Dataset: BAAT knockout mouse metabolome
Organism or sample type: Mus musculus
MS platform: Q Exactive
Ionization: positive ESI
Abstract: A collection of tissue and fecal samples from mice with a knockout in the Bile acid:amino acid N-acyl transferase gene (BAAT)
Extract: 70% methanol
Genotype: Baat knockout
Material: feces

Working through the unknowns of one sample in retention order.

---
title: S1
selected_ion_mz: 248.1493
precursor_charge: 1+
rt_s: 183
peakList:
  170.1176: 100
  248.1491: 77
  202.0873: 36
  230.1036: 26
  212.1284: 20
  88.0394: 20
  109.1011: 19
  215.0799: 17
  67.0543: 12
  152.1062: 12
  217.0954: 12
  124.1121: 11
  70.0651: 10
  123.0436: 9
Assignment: Precursor loses 2 H2O to 212.1284. Low-mass fragments fit 170.1176 C9H16NO2+, 124.1121 C8H14N+, 109.1011 C8H13+, 88.0394 C3H6NO2+, 70.0651 C4H8N+, 67.0543 C5H7+. No formula scored well. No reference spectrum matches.

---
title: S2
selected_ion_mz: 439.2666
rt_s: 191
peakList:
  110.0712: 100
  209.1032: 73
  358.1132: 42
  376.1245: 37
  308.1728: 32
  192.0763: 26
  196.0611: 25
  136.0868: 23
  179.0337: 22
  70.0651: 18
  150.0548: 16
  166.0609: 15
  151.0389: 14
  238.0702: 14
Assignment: Low-mass fragments fit 136.0868 C7H10N3+, 110.0712 C5H8N3+, 70.0651 C4H8N+. Possible markers: 110.0712 (histidine immonium), 70.0651 (proline immonium). No formula scored well. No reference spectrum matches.

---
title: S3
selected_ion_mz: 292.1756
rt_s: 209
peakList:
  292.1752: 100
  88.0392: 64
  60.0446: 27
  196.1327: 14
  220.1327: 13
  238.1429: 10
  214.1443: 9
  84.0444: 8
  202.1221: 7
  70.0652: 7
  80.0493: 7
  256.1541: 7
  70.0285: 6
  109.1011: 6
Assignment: Precursor loses 2 H2O to 256.1541, 3 H2O to 238.1429. Candidate ion formulas, none certain: C13H26NO6+, score 0.65. Assuming C13H26NO6+: assigned ions: 256.1541 C13H22NO4+, 238.1429 C13H20NO3+, 220.1327 C13H18NO2+, 214.1443 C11H20NO3+, 202.1221 C13H16NO+, 196.1327 C11H18NO2+, 109.1011 C8H13+. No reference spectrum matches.

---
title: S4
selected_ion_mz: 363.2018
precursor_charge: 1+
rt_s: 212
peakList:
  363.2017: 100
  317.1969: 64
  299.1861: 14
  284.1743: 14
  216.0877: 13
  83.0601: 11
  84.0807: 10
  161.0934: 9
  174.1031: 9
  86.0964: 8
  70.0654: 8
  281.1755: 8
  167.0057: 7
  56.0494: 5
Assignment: Precursor loses CH2O2 to 317.1969, CH2O2 + H2O to 299.1861. Low-mass fragments fit 86.0964 C5H12N+, 84.0807 C5H10N+, 83.0601 C4H7N2+, 70.0654 C4H8N+, 56.0494 C3H6N+. Candidate ion formulas, none certain: C18H27N4O4+, score 0.37. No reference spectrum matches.

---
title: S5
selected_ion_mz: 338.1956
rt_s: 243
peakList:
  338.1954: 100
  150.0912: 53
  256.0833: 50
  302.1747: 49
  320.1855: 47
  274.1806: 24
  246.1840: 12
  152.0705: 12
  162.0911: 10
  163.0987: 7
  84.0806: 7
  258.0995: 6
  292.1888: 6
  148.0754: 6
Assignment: Likely formula C18H27NO5 ([M+H]+, ion C18H28NO5+). (p = 0.71).
Peaks: 84.0806: C5H10N+; 148.0754: C9H10NO+ (C9H18O4 lost); 150.0912: C9H12NO+ (C9H16O4 lost); 152.0705: C8H10NO2+ (C10H18O3 lost); 162.0911: C10H12NO+ (C8H16O4 lost); 163.0987: C10H13NO+•; 246.1840: C16H24NO+ (C2H4O4 lost); 274.1806: C17H24NO2+ (CH2O2 + H2O lost); 302.1747: C18H24NO3+ (2 H2O lost); 320.1855: C18H26NO4+ (H2O lost); 338.1954: C18H28NO5+ precursor

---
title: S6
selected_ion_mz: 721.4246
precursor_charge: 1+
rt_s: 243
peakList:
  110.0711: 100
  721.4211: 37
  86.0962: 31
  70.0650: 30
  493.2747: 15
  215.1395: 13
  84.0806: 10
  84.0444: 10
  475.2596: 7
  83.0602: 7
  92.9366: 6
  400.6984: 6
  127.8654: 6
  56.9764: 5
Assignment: Likely formula C34H56N8O9 ([M+H]+, ion C34H57N8O9+). (p = 0.90).
Peaks: 70.0650: C4H8N+; 83.0602: C4H7N2+; 84.0444: C4H6NO+; 84.0806: C5H10N+; 86.0962: C5H12N+; 110.0711: C5H8N3+; 215.1395: C10H19N2O3+; 493.2747: C23H37N6O6+; 721.4211: C34H57N8O9+ precursor

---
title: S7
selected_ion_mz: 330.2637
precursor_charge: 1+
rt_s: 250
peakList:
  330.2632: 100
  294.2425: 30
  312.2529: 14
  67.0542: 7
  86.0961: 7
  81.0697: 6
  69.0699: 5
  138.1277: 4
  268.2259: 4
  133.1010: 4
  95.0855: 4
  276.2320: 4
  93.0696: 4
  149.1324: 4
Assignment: Composition C18H36NO4+; not identified further. A better scan would help confirm this. (p = 0.96).
Peaks: 67.0542: C5H7+; 69.0699: C5H9+; 81.0697: C6H9+; 86.0961: C5H12N+; 93.0696: C7H9+; 95.0855: C7H11+; 133.1010: C10H13+ (C8H23NO4 lost); 138.1277: C9H16N+ (C9H20O4 lost); 149.1324: C11H17+ (C7H19NO4 lost); 268.2259: C16H30NO2+ (C2H6O2 lost); 276.2320: C18H30NO+ (3 H2O lost); 294.2425: C18H32NO2+ (2 H2O lost); 312.2529: C18H34NO3+ (H2O lost); 330.2632: C18H36NO4+ precursor

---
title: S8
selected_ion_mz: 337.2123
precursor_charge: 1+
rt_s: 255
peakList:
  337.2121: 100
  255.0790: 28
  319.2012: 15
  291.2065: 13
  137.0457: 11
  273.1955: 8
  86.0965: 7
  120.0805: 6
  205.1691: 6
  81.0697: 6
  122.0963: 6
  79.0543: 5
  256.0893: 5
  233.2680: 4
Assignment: Precursor loses H2O to 319.2012, CH2O2 to 291.2065, CH2O2 + H2O to 273.1955, C5H8O4 to 205.1691. Low-mass fragments fit 137.0457 C5H5N4O+, 122.0963 C8H12N+, 120.0805 C8H10N+, 86.0965 C5H12N+, 81.0697 C6H9+, 79.0543 C6H7+. Possible markers: 120.0805 (phenylalanine immonium), 86.0965 (leucine or isoleucine immonium). No formula scored well. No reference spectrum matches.
